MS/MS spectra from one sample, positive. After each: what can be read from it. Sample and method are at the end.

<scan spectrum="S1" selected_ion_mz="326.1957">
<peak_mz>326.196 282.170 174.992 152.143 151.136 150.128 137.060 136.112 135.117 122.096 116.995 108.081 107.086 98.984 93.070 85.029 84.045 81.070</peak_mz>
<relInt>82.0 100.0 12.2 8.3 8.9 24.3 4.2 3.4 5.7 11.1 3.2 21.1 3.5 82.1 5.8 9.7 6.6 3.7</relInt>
<annotation>"C17H28NO5+ (precursor)" "C15H24NO4+ loss of C2H4O" "" "C10H18N+" "" "C10H16N+" "C8H9O2+" "" "C10H15+" "C8H12N+" "" "C7H10N+" "" "" "C7H9+" "C4H5O2+" "C4H6NO+" ""</annotation>
</scan>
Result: Best ion formula, uncertain: C17H28NO5+. This spectrum alone may not be enough to confirm it. Collision energy 27.5.

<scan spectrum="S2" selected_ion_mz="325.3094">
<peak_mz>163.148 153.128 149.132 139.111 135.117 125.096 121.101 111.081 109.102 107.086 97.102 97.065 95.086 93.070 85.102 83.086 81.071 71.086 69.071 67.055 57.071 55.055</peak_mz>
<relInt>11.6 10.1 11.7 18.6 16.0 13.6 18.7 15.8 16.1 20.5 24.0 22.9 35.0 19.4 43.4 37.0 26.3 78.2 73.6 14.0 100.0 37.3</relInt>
<annotation>"C12H19+" "C10H17O+" "C11H17+" "C9H15O+" "C10H15+" "C8H13O+" "C9H13+" "C7H11O+" "C8H13+" "C8H11+" "C7H13+" "C6H9O+" "C7H11+" "C7H9+" "C6H13+" "C6H11+" "C6H9+" "C5H11+" "C5H9+" "C5H7+" "C4H9+" "C4H7+"</annotation>
</scan>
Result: Probably FA 21:1, C21H40O2, as [M+H]+. Collision energy 27.5.

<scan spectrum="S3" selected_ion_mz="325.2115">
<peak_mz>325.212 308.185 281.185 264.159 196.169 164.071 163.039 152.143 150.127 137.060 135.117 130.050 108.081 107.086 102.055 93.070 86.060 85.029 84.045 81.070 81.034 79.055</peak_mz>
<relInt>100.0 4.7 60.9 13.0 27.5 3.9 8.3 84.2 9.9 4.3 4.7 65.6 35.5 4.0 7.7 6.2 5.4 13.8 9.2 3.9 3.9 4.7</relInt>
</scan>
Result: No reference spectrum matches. Formula: undetermined. Neutral losses: C5H7NO3 to 196.169. Fragments with one fitting formula: 152.143 C10H18N+, 150.127 C10H16N+, 135.117 C10H15+, 130.050 C5H8NO3+, 108.081 C7H10N+, 102.055 C4H8NO2+, 93.070 C7H9+, 86.060 C4H8NO+, 85.029 C4H5O2+, 84.045 C4H6NO+, 79.055 C6H7+. Collision energy 27.5.

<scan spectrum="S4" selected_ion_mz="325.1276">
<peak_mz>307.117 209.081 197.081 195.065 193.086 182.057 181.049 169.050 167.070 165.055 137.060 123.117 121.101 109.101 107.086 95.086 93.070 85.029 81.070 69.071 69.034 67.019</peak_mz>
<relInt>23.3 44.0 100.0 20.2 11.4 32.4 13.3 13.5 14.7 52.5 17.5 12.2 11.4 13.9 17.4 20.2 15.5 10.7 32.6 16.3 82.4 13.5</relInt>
<annotation>"C16H19O6+ loss of H2O" "C11H13O4+" "C10H13O4+" "C10H11O4+" "C11H13O3+" "C9H10O4+•" "C9H9O4+" "C8H9O4+" "C9H11O3+" "C9H9O3+" "C8H9O2+" "C9H15+" "C9H13+" "C8H13+" "C8H11+" "C7H11+" "C7H9+" "C4H5O2+" "C6H9+" "C5H9+" "C4H5O+" "C4H3O+"</annotation>
</scan>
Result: Ion C16H21O7+, likely [M+H]+ of C16H20O7; structure open. Collision energy 27.5.

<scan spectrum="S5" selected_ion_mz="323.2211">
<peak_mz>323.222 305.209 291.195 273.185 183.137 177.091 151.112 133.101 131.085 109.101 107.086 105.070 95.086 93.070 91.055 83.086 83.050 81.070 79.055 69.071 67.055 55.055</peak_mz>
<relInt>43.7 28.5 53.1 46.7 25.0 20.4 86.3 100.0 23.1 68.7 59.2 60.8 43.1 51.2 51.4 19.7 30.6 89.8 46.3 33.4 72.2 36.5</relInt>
<annotation>"C19H31O4+ (precursor)" "" "C18H27O3+ loss of CH4O" "C18H25O2+ loss of CH6O2" "C11H19O2+" "C11H13O2+" "C10H15O+" "C10H13+" "C10H11+" "C8H13+" "C8H11+" "C8H9+" "C7H11+" "C7H9+" "C7H7+" "C6H11+" "C5H7O+" "C6H9+" "C6H7+" "C5H9+" "C5H7+" "C4H7+"</annotation>
</scan>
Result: A weak lead: FA 18:4;O2 methyl ester, C19H30O4, [M+H]+. Collision energy 27.5.

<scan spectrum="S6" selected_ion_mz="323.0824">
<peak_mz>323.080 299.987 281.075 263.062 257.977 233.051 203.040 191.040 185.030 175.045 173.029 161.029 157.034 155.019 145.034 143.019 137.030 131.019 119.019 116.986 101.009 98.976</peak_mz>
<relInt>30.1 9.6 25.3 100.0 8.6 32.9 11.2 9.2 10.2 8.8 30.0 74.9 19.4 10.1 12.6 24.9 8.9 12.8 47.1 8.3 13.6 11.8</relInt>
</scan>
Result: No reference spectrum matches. Formula: undetermined. Neutral losses: C2H4O2 to 263.062, C6H10O5 to 161.029, C6H12O6 to 143.019. Collision energy 27.5.

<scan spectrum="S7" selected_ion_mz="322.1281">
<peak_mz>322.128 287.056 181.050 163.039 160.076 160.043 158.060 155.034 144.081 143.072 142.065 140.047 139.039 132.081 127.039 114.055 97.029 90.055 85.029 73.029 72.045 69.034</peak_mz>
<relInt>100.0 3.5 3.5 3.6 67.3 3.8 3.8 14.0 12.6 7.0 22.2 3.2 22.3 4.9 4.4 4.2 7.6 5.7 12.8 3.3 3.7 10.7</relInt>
<annotation>"C16H20NO6+ (precursor)" "" "C9H9O4+" "C9H7O3+" "C10H10NO+" "" "C10H8NO+" "C7H7O4+" "C10H10N+" "C10H9N+•" "C10H8N+" "" "C7H7O3+" "C9H10N+" "C6H7O3+" "C5H8NO2+" "C5H5O2+" "C3H8NO2+" "C4H5O2+" "C3H5O2+" "C3H6NO+" "C4H5O+"</annotation>
</scan>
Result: Ion C16H20NO6+, likely [M+H]+ of C16H19NO6; structure open. Collision energy 27.5.

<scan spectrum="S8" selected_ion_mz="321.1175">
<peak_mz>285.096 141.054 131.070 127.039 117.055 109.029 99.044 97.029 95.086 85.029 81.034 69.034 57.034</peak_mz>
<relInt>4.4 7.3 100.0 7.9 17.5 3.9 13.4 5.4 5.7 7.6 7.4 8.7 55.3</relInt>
<annotation>"C13H17O7+ loss of 2 H2O" "C7H9O3+" "C6H11O3+" "C6H7O3+" "C5H9O3+" "" "C5H7O2+" "C5H5O2+" "C7H11+" "C4H5O2+" "C5H5O+" "C4H5O+" "C3H5O+"</annotation>
</scan>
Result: Best ion formula, uncertain: C13H21O9+. Collision energy 27.5.

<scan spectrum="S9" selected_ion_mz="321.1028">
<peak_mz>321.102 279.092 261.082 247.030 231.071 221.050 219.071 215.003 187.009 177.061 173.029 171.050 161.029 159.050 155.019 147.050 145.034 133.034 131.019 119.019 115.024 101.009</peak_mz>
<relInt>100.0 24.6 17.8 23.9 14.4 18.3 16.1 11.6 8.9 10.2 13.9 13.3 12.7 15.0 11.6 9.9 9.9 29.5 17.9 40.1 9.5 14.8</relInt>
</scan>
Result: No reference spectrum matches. Formula: undetermined. Neutral losses: C2H2O to 279.092, C2H4O2 to 261.082, C6H10O5 to 159.050. Collision energy 27.5.

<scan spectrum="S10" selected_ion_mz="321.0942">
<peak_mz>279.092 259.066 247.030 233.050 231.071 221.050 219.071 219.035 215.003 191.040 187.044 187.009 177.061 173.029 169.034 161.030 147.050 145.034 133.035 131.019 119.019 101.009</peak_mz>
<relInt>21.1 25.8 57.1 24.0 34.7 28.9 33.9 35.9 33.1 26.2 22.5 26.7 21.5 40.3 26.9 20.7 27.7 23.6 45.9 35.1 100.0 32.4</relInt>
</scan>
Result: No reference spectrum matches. Formula: undetermined. Collision energy 27.5.

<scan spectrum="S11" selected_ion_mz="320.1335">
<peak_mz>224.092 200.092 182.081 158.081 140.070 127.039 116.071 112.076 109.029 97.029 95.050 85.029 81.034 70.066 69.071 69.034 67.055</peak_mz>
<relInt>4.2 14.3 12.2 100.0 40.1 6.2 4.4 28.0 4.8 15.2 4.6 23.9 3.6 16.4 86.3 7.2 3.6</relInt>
<annotation>"C11H14NO4+ loss of C2H8O4" "C9H14NO4+" "C9H12NO3+" "C7H12NO3+" "C7H10NO2+" "C6H7O3+" "C5H10NO2+" "C6H10NO+" "C6H5O2+" "C5H5O2+" "C6H7O+" "C4H5O2+" "" "C4H8N+" "C5H9+" "C4H5O+" ""</annotation>
</scan>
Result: Ion C13H22NO8+, likely [M+H]+ of C13H21NO8; structure open. Collision energy 27.5.

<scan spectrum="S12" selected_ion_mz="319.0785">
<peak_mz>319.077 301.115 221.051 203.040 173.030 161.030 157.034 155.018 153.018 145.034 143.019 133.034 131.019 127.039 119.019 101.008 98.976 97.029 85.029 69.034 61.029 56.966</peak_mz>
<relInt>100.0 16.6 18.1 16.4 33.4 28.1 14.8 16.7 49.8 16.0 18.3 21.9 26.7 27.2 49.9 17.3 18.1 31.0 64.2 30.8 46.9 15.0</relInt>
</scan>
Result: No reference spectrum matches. Formula: undetermined. Fragments with one fitting formula: 127.039 C6H7O3+, 97.029 C5H5O2+, 85.029 C4H5O2+. Collision energy 27.5.

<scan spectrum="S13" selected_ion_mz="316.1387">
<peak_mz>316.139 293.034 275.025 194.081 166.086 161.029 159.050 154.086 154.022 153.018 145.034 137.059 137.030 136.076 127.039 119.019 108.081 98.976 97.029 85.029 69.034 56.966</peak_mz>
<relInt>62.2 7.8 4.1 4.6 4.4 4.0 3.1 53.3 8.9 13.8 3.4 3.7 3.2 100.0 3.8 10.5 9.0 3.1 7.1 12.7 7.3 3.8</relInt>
<annotation>"C14H22NO7+ (precursor)" "" "" "C10H12NO3+" "C9H12NO2+" "" "" "C8H12NO2+" "" "C7H5O4+" "" "" "" "C8H10NO+" "" "" "C7H10N+" "" "C5H5O2+" "C4H5O2+" "C4H5O+" ""</annotation>
</scan>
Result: Ion C14H22NO7+, likely [M+H]+ of C14H21NO7; structure open. Collision energy 27.5.

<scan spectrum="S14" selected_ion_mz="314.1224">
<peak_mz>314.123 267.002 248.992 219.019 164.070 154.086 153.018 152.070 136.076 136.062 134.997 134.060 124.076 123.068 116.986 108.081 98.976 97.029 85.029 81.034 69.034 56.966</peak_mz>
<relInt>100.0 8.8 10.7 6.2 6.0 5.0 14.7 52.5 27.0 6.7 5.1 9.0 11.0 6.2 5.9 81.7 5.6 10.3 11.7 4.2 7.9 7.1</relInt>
<annotation>"C14H20NO7+ (precursor)" "" "" "" "C9H10NO2+" "C8H12NO2+" "C7H5O4+" "C8H10NO2+" "C8H10NO+" "" "" "C8H8NO+" "C7H10NO+" "" "" "C7H10N+" "" "C5H5O2+" "C4H5O2+" "C5H5O+" "C4H5O+" ""</annotation>
</scan>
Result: Best ion formula, uncertain: C14H20NO7+. Collision energy 27.5.
Possible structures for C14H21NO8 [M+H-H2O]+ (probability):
- Pyridoxine + O-Hex, Cc1ncc(COC2OC(CO)C(O)C(O)C2O)c(CO)c1O: 0.09
- Cc1ncc(COCC2OC(O)C(O)C(O)C2O)c(CO)c1O: 0.05
- something else: 0.86

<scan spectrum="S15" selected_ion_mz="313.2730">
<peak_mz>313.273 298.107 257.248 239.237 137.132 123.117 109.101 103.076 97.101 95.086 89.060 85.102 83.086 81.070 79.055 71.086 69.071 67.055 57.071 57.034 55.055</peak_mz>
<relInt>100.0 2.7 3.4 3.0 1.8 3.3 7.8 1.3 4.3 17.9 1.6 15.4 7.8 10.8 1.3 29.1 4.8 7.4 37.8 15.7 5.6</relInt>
<annotation>"C19H37O3+ (precursor)" "" "C16H33O2+ loss of C3H4O" "C16H31O+ loss of C3H6O2" "C10H17+" "C9H15+" "C8H13+" "" "C7H13+" "C7H11+" "" "C6H13+" "C6H11+" "C6H9+" "" "C5H11+" "C5H9+" "C5H7+" "C4H9+" "C3H5O+" "C4H7+"</annotation>
</scan>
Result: Probably MG 16:0, C19H38O4, as [M+H-H2O]+. Collision energy 27.5.

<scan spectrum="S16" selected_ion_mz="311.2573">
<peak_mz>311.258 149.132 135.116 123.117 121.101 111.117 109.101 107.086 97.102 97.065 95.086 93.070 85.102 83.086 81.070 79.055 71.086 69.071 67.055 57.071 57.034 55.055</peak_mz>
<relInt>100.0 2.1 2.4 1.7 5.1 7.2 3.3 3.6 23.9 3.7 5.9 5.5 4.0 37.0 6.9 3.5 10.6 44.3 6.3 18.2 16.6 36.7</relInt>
<annotation>"C19H35O3+ (precursor)" "C11H17+" "C10H15+" "" "C9H13+" "C8H15+" "C8H13+" "C8H11+" "C7H13+" "C6H9O+" "C7H11+" "C7H9+" "C6H13+" "C6H11+" "C6H9+" "C6H7+" "C5H11+" "C5H9+" "C5H7+" "C4H9+" "C3H5O+" "C4H7+"</annotation>
</scan>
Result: A weak lead: MG 16:1, C19H36O4, [M+H-H2O]+. Collision energy 27.5.

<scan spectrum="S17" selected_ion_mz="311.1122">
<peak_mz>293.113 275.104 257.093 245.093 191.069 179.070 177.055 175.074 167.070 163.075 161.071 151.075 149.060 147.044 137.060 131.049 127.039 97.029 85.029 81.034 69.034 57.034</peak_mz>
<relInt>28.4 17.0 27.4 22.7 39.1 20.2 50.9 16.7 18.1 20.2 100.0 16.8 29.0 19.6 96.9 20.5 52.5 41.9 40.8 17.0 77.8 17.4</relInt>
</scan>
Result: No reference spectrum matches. Formula: undetermined. Neutral losses: C5H8O4 to 179.070, C6H10O5 to 149.060, C6H12O6 to 131.049. Fragments with one fitting formula: 127.039 C6H7O3+, 97.029 C5H5O2+, 85.029 C4H5O2+, 81.034 C5H5O+. Collision energy 27.5.

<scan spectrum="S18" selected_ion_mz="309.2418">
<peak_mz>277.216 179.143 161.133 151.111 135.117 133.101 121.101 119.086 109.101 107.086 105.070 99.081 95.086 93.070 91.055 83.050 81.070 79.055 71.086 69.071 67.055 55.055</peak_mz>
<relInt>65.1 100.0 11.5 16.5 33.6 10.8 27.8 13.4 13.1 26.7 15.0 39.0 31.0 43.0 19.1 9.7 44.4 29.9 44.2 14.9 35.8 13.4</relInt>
<annotation>"C18H29O2+ loss of CH4O" "C12H19O+" "C12H17+" "C10H15O+" "C10H15+" "C10H13+" "C9H13+" "C9H11+" "C8H13+" "C8H11+" "C8H9+" "C6H11O+" "C7H11+" "C7H9+" "C7H7+" "C5H7O+" "C6H9+" "C6H7+" "C5H11+" "C5H9+" "C5H7+" "C4H7+"</annotation>
</scan>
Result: A weak lead: FA 18:3;O methyl ester, C19H32O3, [M+H]+. Collision energy 27.5.

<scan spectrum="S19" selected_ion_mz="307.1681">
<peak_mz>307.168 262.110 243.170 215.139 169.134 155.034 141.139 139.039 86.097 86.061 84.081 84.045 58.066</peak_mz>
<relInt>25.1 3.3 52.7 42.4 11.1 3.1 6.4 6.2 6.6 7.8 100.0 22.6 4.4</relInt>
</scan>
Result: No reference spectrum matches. Candidate ion formulas, none certain: C13H27N2O4S+, score 0.58. If right, neutral C13H26N2O4S, [M+H]+. If C13H27N2O4S+: fragment formulas: 243.170 C12H23N2O3+, 215.139 C10H19N2O3+, 169.134 C9H17N2O+, 141.139 C8H17N2+, 139.039 C7H7O3+, 86.097 C5H12N+, 86.061 C4H8NO+, 84.081 C5H10N+, 84.045 C4H6NO+, 58.066 C3H8N+. Collision energy 27.5.

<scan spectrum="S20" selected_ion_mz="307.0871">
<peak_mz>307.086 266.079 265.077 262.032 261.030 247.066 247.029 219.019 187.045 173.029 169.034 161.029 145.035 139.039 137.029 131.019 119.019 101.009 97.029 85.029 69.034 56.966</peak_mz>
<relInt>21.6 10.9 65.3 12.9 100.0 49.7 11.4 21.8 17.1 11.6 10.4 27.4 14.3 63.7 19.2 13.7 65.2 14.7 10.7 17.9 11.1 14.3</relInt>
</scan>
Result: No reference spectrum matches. Formula: undetermined. Neutral losses: C2H2O to 265.077, C2H4O2 to 247.066, C6H10O4 to 161.029, C6H10O5 to 145.035. Fragments with one fitting formula: 97.029 C5H5O2+, 85.029 C4H5O2+, 69.034 C4H5O+. Collision energy 27.5.

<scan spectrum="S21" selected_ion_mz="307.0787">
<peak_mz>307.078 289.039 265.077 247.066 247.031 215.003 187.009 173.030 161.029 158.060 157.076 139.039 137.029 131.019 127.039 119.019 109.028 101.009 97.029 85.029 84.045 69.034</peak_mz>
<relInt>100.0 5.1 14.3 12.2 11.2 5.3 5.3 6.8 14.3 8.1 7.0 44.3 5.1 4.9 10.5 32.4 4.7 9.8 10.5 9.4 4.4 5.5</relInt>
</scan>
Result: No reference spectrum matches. Formula: undetermined. Fragments with one fitting formula: 157.076 C10H9N2+, 139.039 C7H7O3+, 127.039 C6H7O3+, 109.028 C6H5O2+, 97.029 C5H5O2+, 85.029 C4H5O2+, 84.045 C4H6NO+, 69.034 C4H5O+. Collision energy 27.5.

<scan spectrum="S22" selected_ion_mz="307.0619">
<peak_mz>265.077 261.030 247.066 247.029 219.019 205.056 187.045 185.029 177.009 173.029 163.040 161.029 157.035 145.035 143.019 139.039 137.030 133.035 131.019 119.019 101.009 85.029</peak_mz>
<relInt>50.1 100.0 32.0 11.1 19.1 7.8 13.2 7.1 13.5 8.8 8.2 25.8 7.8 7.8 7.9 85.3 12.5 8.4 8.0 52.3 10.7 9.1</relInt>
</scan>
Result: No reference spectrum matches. Formula: undetermined. Fragments with one fitting formula: 139.039 C7H7O3+, 85.029 C4H5O2+. Collision energy 27.5.

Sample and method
Species named by the depositors: Quercus aliena var. acutiserrata
Acquired on: Q Exactive
Project: Reference metabolome of Quercus aliena var. acutiserrata, several tissues, redundant spectra removed
